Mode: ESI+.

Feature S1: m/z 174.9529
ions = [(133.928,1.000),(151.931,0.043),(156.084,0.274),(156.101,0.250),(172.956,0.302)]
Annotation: Likely inorganic or metal-containing ion. A better scan would help confirm this. Eluted at 6.8 min.

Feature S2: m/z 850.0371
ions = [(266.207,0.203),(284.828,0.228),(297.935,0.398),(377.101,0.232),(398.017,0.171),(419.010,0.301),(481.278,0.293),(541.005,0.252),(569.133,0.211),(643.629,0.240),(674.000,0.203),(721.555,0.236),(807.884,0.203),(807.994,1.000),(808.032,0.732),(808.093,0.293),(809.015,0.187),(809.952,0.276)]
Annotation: Precursor loses C2H2O to 808.032, C3H6 to 807.994, C6H8O6 to 674.000. Formula: undetermined. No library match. Eluted at 7.4 min.

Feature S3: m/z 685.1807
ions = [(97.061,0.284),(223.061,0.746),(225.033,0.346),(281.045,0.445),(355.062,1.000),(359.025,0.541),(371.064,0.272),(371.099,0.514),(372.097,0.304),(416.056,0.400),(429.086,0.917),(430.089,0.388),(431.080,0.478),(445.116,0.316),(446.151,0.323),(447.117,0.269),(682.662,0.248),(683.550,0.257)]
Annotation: Tentative formulas, best first: C24H38NaO21+ (92% of fragment height); C33H33O16+ (88% of fragment height). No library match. Eluted at 8.7 min.

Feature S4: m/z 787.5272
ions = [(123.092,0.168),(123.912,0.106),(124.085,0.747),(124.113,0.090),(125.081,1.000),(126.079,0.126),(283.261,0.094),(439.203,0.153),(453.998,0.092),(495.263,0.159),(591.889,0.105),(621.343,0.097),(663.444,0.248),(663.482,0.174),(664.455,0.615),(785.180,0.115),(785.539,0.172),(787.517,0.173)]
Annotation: Small ions: 124.113 C8H14N+, 123.092 C7H11N2+. Formula: undetermined. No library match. Eluted at 9.5 min.

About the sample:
Acquired on: maXis
Sample: run type: blank
Project: skin swabs
